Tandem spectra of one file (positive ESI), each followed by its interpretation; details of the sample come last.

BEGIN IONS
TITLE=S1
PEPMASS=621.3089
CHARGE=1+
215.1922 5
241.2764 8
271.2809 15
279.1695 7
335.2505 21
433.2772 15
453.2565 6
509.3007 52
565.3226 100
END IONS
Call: Ion C33H51O7P2+, likely [M+H]+ of C33H50O7P2; structure open. Likely class: Benzene and substituted derivatives. This scan alone may not settle the call. RT 36.7 min.
Chance of each structure for C33H50O7P2 [M+H]+: 0.29 CC(C)(C)c1ccc(OP2OCC3(CO2)COP(=O)(Oc2ccc(C(C)(C)C)cc2C(C)(C)C)OC3)c(C(C)(C)C)c1; 0.03 CC(C)(C)c1ccc(OP2(=O)OCC3(CO2)COP(=O)(c2ccc(C(C)(C)C)cc2C(C)(C)C)OC3)c(C(C)(C)C)c1 (in silico); 0.68 other
Fragment ions: 453.2565 = C28H38O3P+ loss of C5H13O4P; 565.3226 = C31H51O5P2+ loss of C2O2

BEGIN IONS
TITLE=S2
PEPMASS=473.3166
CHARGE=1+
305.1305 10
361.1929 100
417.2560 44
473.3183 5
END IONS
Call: Ion C29H46O3P+, likely [M+H]+ of C29H45O3P; structure open. Likely class: Benzene and substituted derivatives. RT 36.7 min.
Chance of each structure for C29H45O3P [M+H]+: 0.30 CC(C)(C)c1ccc(OP(C)(=O)Oc2ccc(C(C)(C)C)cc2C(C)(C)C)c(C(C)(C)C)c1; 0.11 bis(2,4-ditert-butylphenyl) methyl phosphite, COP(Oc1ccc(C(C)(C)C)cc1C(C)(C)C)Oc1ccc(C(C)(C)C)cc1C(C)(C)C; 0.04 Cc1cc(C(C)(C)C)c(OP(O)Oc2ccc(C(C)(C)C)cc2C(C)(C)C)c(C(C)(C)C)c1; 0.03 Cc1cc(C(C)(C)C)cc(C(C)(C)C)c1OP(O)Oc1ccc(C(C)(C)C)cc1C(C)(C)C; 0.52 other
Fragment ions: 305.1305 = C17H22O3P+ loss of C12H24; 361.1929 = C21H30O3P+ loss of C8H16; 417.2560 = C25H38O3P+ loss of C4H8; 473.3183 = C29H46O3P+ (precursor)

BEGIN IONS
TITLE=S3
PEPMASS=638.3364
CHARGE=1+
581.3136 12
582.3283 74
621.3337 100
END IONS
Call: Tentative composition C33H54NO7P2+. This ion alone may not settle the call. RT 36.8 min.
Fragment ions: 581.3136 = C31H51O6P2+ loss of C2H3NO; 621.3337 = C33H53NO6P2+•

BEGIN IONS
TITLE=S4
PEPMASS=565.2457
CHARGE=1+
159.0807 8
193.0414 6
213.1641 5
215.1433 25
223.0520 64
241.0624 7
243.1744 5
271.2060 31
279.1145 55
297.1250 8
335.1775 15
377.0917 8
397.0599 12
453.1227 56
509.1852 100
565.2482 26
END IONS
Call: Tentative composition C29H43O7P2+. RT 36.8 min.
Fragment ions: 159.0807 = C11H11O+; 213.1641 = C16H21+; 215.1433 = C15H19O+; 223.0520 = C11H12O3P+; 241.0624 = C11H14O4P+; 243.1744 = C17H23O+; 271.2060 = C19H27O+; 279.1145 = C15H20O3P+; 297.1250 = C15H22O4P+; 335.1775 = C19H28O3P+; 377.0917 = C15H23O7P2+ loss of C14H20; 397.0599 = C17H19O7P2+ loss of C12H24; 453.1227 = C21H27O7P2+ loss of C8H16; 509.1852 = C25H35O7P2+ loss of C4H8; 565.2482 = C29H43O7P2+ (precursor)

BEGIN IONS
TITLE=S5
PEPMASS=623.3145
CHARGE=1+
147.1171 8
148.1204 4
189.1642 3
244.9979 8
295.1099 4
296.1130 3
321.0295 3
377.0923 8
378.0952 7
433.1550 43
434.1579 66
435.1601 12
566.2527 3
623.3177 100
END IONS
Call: Tentative composition C33H51O7P2+. What was isolated is the M+2 isotope of that ion. RT 36.8 min.

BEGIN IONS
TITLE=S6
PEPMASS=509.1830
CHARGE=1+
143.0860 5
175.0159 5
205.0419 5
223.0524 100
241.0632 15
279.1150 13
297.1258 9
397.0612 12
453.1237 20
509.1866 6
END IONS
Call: Reads as metal adduct ion. RT 36.8 min.

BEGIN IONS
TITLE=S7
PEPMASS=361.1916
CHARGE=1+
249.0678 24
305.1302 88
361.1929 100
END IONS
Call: Tentative composition C21H30O3P+. Likely class: Benzene and substituted derivatives. RT 36.8 min.
Chance of each structure for C21H29O3P [M+H]+: 0.19 CC(C)(C)c1ccc(OP(C)(=O)Oc2ccc(C(C)(C)C)cc2)cc1; 0.03 CC(C)(C)c1ccccc1OP(C)(=O)Oc1ccccc1C(C)(C)C (in silico); 0.78 other
Fragment ions: 249.0678 = C13H14O3P+ loss of C8H16; 305.1302 = C17H22O3P+ loss of C4H8; 361.1929 = C21H30O3P+ (precursor)

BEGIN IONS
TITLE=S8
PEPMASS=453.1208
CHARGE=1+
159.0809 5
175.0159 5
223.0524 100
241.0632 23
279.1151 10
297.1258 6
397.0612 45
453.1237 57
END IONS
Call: Neutral losses: C4H8 to 397.0612. Tentative formulas, best first: C21H27O7P2+ (100% of fragment height). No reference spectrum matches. RT 37.0 min.

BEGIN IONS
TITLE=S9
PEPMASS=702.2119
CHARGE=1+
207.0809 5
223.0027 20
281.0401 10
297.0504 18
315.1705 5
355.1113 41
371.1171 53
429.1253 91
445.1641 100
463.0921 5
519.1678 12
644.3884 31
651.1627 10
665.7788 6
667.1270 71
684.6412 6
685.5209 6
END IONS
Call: Reads as siloxane background ion. This scan alone may not settle the call. RT 37.3 min.

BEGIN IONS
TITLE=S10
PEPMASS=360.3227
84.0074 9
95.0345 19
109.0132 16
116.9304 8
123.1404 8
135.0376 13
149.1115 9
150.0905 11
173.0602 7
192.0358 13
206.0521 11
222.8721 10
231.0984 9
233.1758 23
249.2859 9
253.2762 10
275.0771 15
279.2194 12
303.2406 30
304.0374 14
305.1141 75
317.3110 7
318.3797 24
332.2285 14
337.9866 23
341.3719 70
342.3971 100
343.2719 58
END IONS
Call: Ion formula C22H43NNaO+; adduct and structure open. This ion alone may not settle the call. RT 37.4 min.

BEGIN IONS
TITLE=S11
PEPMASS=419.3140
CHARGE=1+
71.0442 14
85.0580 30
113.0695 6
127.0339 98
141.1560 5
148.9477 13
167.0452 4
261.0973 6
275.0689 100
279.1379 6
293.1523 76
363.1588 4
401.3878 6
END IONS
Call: Ion formula C26H43O4+; adduct and structure open. This scan alone may not settle the call. Some main peaks are unassigned, so the spectrum may be mixed. RT 37.6 min.

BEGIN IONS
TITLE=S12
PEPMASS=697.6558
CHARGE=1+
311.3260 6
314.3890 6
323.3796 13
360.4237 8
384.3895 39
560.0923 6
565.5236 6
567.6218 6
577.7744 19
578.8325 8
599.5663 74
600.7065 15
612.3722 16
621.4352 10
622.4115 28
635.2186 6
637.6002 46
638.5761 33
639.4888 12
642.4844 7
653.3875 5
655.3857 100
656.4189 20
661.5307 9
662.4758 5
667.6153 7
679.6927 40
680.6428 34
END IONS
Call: Tentative composition C44H86N2NaO2+. This ion alone may not settle the call. Some main peaks are unassigned, so the spectrum may be mixed. RT 37.6 min.

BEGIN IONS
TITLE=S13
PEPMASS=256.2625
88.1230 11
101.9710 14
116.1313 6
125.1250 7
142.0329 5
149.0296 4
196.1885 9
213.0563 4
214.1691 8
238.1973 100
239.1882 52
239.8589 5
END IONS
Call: Tentative composition C16H34NO+. Some main peaks are unassigned, so the spectrum may be mixed. RT 37.6 min.

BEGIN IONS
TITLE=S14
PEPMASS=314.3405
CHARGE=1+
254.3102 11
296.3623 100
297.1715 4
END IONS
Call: Tentative composition C20H44NO+. Some main peaks are unassigned, so the spectrum may be mixed. RT 37.6 min.

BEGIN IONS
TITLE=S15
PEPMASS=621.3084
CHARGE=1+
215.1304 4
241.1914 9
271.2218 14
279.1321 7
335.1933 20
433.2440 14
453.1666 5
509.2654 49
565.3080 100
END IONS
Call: Ion formula C33H51O7P2+; adduct and structure open. This scan alone may not settle the call. Some main peaks are unassigned, so the spectrum may be mixed. RT 37.7 min.

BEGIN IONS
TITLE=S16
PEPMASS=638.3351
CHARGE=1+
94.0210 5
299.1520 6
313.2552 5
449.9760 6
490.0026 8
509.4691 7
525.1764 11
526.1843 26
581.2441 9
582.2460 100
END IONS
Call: Tentative composition C33H54NO7P2+. This ion alone may not settle the call. Some main peaks are unassigned, so the spectrum may be mixed. RT 37.7 min.

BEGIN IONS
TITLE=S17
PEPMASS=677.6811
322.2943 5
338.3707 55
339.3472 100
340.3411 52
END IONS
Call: Tentative composition C44H87N2O2+. What was isolated is the M+2 isotope of that ion. RT 37.7 min.

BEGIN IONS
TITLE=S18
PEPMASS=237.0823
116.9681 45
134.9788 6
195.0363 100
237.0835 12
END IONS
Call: Probably not a sample metabolite as such: calcium adduct ion, CaC8H21O3S+. RT 37.8 min.

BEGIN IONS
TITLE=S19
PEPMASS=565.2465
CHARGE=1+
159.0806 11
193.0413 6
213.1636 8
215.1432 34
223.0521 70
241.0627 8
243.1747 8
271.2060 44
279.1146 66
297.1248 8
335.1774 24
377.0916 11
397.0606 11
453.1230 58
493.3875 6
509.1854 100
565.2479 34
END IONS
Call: Tentative composition C29H43O7P2+. RT 37.9 min.
Fragment ions: 159.0806 = C11H11O+; 213.1636 = C16H21+; 215.1432 = C15H19O+; 223.0521 = C11H12O3P+; 241.0627 = C11H14O4P+; 243.1747 = C17H23O+; 271.2060 = C19H27O+; 279.1146 = C15H20O3P+; 297.1248 = C15H22O4P+; 335.1774 = C19H28O3P+; 377.0916 = C15H23O7P2+ loss of C14H20; 397.0606 = C17H19O7P2+ loss of C12H24; 453.1230 = C21H27O7P2+ loss of C8H16; 509.1854 = C25H35O7P2+ loss of C4H8; 565.2479 = C29H43O7P2+ (precursor)

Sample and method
Source: Homo sapiens
MS platform: LTQ Orbitrap Velos
Method: lipidomics, positive mode
Treatment: MERS-CoV delta4b mutant infection
Material: Calu-3 2B4 cells
Time: 18 hours
Project: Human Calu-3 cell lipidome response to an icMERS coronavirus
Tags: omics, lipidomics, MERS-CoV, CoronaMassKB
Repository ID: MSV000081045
